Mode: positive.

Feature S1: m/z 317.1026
strong (>30%): 123.044 [C7H7O2+] 165.055 [C9H9O3+]
medium (5-30%): 119.048 147.043 [C9H7O2+] 153.053 161.060 [C10H9O2+] 166.057 179.069 207.064 [C11H11O4+]
weak (<5%): 189.054
Annotation: C17H17O6+; most likely C17H16O6 as [M+H]+. No structure assigned. Confidence 0.86. RT 3.0 min.

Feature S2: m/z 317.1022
strong (>30%): 165.054 [C9H9O3+]
medium (5-30%): 86.097 123.044 [C7H7O2+] 147.044 [C9H7O2+] 153.055 [C8H9O3+] 157.134 166.058 179.069 207.065 [C11H11O4+]
weak (<5%): 119.049 [C8H7O+] 149.057 161.060 189.054 [C11H9O3+] 317.102 [precursor]
Annotation: C17H17O6+; most likely C17H16O6 as [M+H]+. No structure assigned. Confidence 0.86. RT 3.1 min.

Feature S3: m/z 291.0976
strong (>30%): 130.065 [C9H8N+] 159.092 [C10H11N2+] 170.060 [C11H8NO+] 185.071 [C11H9N2O+]
medium (5-30%): 132.081 [C9H10N+] 142.065 [C10H8N+] 146.060 [C9H8NO+] 158.084 160.094 184.076 [C12H10NO+] 188.071 [C11H10NO2+] 200.071 [C12H10NO2+ (C2H5NO3 lost)] 227.082 [C13H11N2O2+ (CH2O2 + H2O lost)] 245.092 [C13H13N2O3+ (CH2O2 lost)]
Annotation: Tentatively Malonyltryptophan, O=C(O)CC(=O)NC(Cc1c[nH]c2ccccc12)C(=O)O (C14H14N2O5, [M+H]+). Likely class: Carboxylic acids and derivatives. Confidence 0.67. RT 3.1 min.
Candidates for C14H14N2O5 [M+H]+, with the chance of each: 0.67 Malonyltryptophan, O=C(O)CC(=O)NC(Cc1c[nH]c2ccccc12)C(=O)O; 0.33 none of these

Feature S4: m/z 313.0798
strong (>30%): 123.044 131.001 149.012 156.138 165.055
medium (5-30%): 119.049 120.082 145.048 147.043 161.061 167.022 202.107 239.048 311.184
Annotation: Mass differences fit C6H10O4 to 167.022. Low-mass fragments fit 123.044 C7H7O2+. RT 3.2 min.

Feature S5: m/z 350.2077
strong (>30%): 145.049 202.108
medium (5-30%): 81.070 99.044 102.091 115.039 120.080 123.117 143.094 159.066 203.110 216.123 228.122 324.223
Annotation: Low-mass fragments fit 145.049 C6H9O4+, 123.117 C9H15+, 115.039 C5H7O3+, 102.091 C5H12NO+, 99.044 C5H7O2+, 81.070 C6H9+. Ranked ion formulas (unconfirmed): C18H28N3O4+ (73% of fragment height). RT 3.2 min.

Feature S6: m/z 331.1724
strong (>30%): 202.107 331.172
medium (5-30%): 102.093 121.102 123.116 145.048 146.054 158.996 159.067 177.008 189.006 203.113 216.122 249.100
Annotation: Low-mass fragments fit 123.116 C9H15+. RT 3.3 min.

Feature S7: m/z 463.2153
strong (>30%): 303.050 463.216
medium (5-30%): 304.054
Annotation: The ion is C19H36NaO11+. A better scan would help confirm this. Some main peaks are unassigned, so the spectrum may be mixed. RT 3.3 min.

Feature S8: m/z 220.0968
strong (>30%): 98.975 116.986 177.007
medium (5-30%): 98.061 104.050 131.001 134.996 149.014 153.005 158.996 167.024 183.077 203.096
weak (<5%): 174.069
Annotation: Likely calcium adduct ion: CaC6H18N3O3+. Confidence 0.66. RT 3.3 min.

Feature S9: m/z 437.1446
strong (>30%): 303.051 [C15H11O7+]
medium (5-30%): 107.049 [C7H7O+] 304.053
weak (<5%): 169.050
Annotation: Likely Phloridzin, O=C(CCc1ccc(O)cc1)c1c(O)cc(O)cc1OC1OC(CO)C(O)C(O)C1O or a close isomer (C21H24O10, [M+H]+). Likely class: Flavonoids. Confidence 0.73. RT 3.5 min.
Candidates for C21H24O10 [M+H]+, with the chance of each: 0.39 Phloridzin, O=C(CCc1ccc(O)cc1)c1c(O)cc(O)cc1OC1OC(CO)C(O)C(O)C1O; 0.10 Trilobatin, O=C(CCc1ccc(O)cc1)c1c(O)cc(OC2OC(CO)C(O)C(O)C2O)cc1O; 0.51 none of these

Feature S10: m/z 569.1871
strong (>30%): 107.049 [C7H7O+] 169.049 [C8H9O4+] 275.091 [C15H15O5+]
medium (5-30%): 97.028 [C5H5O2+] 108.052 115.038 [C5H7O3+] 127.039 [C6H7O3+] 133.050 [C5H9O4+] 149.059 [C9H9O2+] 276.095 317.102 [C17H17O6+]
weak (<5%): 145.050 170.052 341.101 [C19H17O6+]
Annotation: C26H33O14+; most likely C26H32O14 as [M+H]+. No structure assigned. Likely class: Flavonoids. Confidence 1.00. RT 3.5 min.
Candidates for C26H32O14 [M+H]+, with the chance of each: 0.30 O=C(CCc1ccc(O)cc1)c1c(O)cc(O)cc1OC1OC(COC2OCC(O)C(O)C2O)C(O)C(O)C1O; 0.04 Phloretin xylosyl-galactoside, O=C(CCc1ccc(O)cc1)c1c(O)cc(O)cc1OC1OC(CO)C(O)C(O)C1OC1OC(CO)C(O)C1O; 0.66 none of these

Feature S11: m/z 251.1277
strong (>30%): 145.101 [C11H13+] 163.112 [C11H15O+ (C3H4O3 lost)]
medium (5-30%): 93.070 [C7H9+] 105.069 [C8H9+] 107.050 117.071 119.086 121.065 [C8H9O+] 129.069 131.085 [C10H11+] 159.116 [C12H15+ (C2H4O4 lost)] 164.114 173.096 [C12H13O+ (C2H6O3 lost)] 187.112 [C13H15O+ (CH2O2 + H2O lost)]
Annotation: C14H19O4+; most likely C14H18O4 as [M+H]+. No structure assigned. Confidence 0.73. RT 3.6 min.

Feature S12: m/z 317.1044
strong (>30%): 123.044 [C7H7O2+] 165.054 [C9H9O3+]
medium (5-30%): 145.028 [C9H5O2+] 145.050 [C6H9O4+] 147.044 [C9H7O2+] 149.059 [C9H9O2+] 153.053 159.095 161.060 [C10H9O2+] 166.057 179.067 189.075 202.107 207.066
Annotation: C17H17O6+; most likely C17H16O6 as [M+H]+. No structure assigned. Confidence 0.71. RT 3.7 min.

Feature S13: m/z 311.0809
strong (>30%): 108.044 [C6H6NO+] 156.011 [C6H6NO2S+ from *S(=O)(=O)c1ccc(N)cc1] 156.077 [C6H10N3O2+ from *Nc1cc(OC)nc(OC)n1]
medium (5-30%): 92.049 [C6H6N+ from *c1ccc(N)cc1] 154.061 [C6H8N3O2+ from *Nc1cc(OC)nc(OC)n1] 155.069 157.079 173.058 218.023 [C6H8N3O4S+ from *S(=O)(=O)Nc1cc(OC)nc(OC)n1] 245.103 [C12H13N4O2+ (H2O2S lost)] 311.081 [precursor]
weak (<5%): 127.050 141.053 230.080
Annotation: [M+H]+ of C12H14N4O4S, probably Sulfadimethoxine, COc1cc(NS(=O)(=O)c2ccc(N)cc2)nc(OC)n1. Likely class: Benzene and substituted derivatives. Confidence 0.79. RT 3.9 min.
Candidates for C12H14N4O4S [M+H]+, with the chance of each: 0.79 Sulfadimethoxine, COc1cc(NS(=O)(=O)c2ccc(N)cc2)nc(OC)n1; 0.09 sulphamoprine, COc1cc(OC)nc(NS(=O)(=O)c2ccc(N)cc2)n1; 0.05 Sulfadoxine, COc1ncnc(NS(=O)(=O)c2ccc(N)cc2)c1OC; 0.07 none of these

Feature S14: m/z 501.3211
strong (>30%): 187.147 [C14H19+] 457.293 [C28H41O5+ (C2H4O lost)] 458.294
medium (5-30%): 123.080 [C8H11O+] 133.099 145.101 [C11H13+] 185.134 201.166 229.159 [C16H21O+] 419.299 435.285 436.297 [C29H40O3+•] 437.302 465.300 [C30H41O4+ (2 H2O lost)]
Annotation: C30H45O6+; most likely C30H44O6 as [M+H]+. No structure assigned. Confidence 0.76. RT 4.3 min.

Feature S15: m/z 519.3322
strong (>30%): 159.117 [C12H15+] 187.149 [C14H19+] 203.143 [C14H19O+] 215.142 [C15H19O+] 217.158 [C15H21O+] 229.158 [C16H21O+] 437.305 [C29H41O3+ (CH6O4 lost)] 465.301 466.303 483.310 [C30H43O5+ (2 H2O lost)]
medium (5-30%): 119.085 [C9H11+] 161.132 [C12H17+] 185.133 [C14H17+] 189.128 [C13H17O+]
Annotation: C30H47O7+; most likely C30H46O7 as [M+H]+. No structure assigned. Confidence 0.98. RT 4.3 min.

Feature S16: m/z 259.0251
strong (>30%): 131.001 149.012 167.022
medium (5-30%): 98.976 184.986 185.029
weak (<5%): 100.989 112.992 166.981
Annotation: Reads as metal adduct ion. Confidence 0.82. RT 4.5 min.

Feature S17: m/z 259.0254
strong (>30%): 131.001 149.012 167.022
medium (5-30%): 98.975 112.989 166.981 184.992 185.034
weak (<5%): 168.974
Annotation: Reads as metal adduct ion. Confidence 0.82. RT 4.5 min.

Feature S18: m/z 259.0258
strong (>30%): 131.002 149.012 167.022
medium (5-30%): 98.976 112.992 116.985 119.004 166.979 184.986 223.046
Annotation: Reads as metal adduct ion. Confidence 0.82. RT 4.7 min.

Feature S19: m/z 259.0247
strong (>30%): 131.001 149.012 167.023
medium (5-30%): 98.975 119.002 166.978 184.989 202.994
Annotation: Reads as metal adduct ion. Confidence 0.82. RT 4.7 min.

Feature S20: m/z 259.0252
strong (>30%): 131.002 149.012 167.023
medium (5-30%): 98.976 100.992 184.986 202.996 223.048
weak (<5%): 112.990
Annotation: Reads as metal adduct ion. Confidence 0.82. RT 5.2 min.

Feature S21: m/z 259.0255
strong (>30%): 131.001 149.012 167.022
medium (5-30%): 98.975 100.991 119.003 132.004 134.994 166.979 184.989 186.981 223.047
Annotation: Reads as metal adduct ion. Confidence 0.82. RT 5.3 min.

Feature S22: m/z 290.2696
strong (>30%): 242.248 [C15H32NO+ (CH4O2 lost)] 290.269 [precursor]
medium (5-30%): 88.074 118.086 [C5H12NO2+] 133.065 243.053 243.251
weak (<5%): 272.257 [C16H34NO2+ (H2O lost)]
Annotation: C16H36NO3+; most likely C16H35NO3 as [M+H]+. No structure assigned. Likely class: Organonitrogen compounds. Confidence 0.80. RT 5.3 min.
Candidates for C16H35NO3 [M+H]+, with the chance of each: 0.46 N,N-bis(2-hydroxyethyl)dodecan-1-amine oxide, CCCCCCCCCCCC[N+]([O-])(CCO)CCO; 0.54 none of these

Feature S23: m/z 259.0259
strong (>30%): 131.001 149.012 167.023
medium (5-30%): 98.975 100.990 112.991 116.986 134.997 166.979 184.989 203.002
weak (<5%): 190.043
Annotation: Reads as metal adduct ion. Confidence 0.82. RT 5.4 min.

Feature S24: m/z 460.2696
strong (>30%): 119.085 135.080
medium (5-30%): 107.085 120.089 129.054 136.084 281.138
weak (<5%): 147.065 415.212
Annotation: Low-mass fragments fit 135.080 C9H11O+, 129.054 C6H9O3+, 119.085 C9H11+, 107.085 C8H11+. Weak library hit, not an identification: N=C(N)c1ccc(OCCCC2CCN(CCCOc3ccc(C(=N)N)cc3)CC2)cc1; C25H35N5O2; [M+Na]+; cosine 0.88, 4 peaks. RT 5.8 min.

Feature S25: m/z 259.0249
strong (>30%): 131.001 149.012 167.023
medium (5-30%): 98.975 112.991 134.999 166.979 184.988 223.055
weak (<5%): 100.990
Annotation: Reads as metal adduct ion. Confidence 0.82. RT 6.5 min.

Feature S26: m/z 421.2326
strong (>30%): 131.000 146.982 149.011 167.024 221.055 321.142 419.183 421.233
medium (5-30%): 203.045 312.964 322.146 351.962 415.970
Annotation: The ion is C18H39NaO7P+. A better scan would help confirm this. RT 6.8 min.

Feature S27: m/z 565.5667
strong (>30%): 282.279 [C18H36NO+] 299.307 310.310 [C20H40NO+]
medium (5-30%): 135.004 281.293 283.284 300.306 309.328 311.314 327.337 [C20H43N2O+] 328.342 565.567 [precursor]
weak (<5%): 205.070
Annotation: Tentative composition C36H73N2O2+. The call may need more than this one scan. Confidence 0.83. RT 9.8 min.
Candidates for C36H72N2O2 [M+H]+, with the chance of each: 0.11 N-[2-(hexadecanoylamino)ethyl]octadecanamide, CCCCCCCCCCCCCCCCCC(=O)NCCNC(=O)CCCCCCCCCCCCCCC; 0.05 CCCCCCCCCCCCCCCC(=O)NCCN(CC)C(=O)CCCCCCCCCCCCCCC (in silico); 0.84 none of these

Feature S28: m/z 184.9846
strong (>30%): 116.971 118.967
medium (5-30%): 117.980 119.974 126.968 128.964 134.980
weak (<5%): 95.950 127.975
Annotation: Reads as inorganic or metal-containing ion. Confidence 0.80. RT 10.1 min.

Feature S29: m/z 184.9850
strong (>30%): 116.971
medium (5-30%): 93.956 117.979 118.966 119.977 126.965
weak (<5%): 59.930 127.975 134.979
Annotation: Reads as inorganic or metal-containing ion. Confidence 0.80. RT 10.1 min.

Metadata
Source given for the study: food metagenome
MS platform: maXis
Method: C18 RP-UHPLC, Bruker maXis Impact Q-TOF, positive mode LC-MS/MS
Material: food and beverage
Extract: ethanol
Study: Global Foodomics dataset 3500
Keywords: food
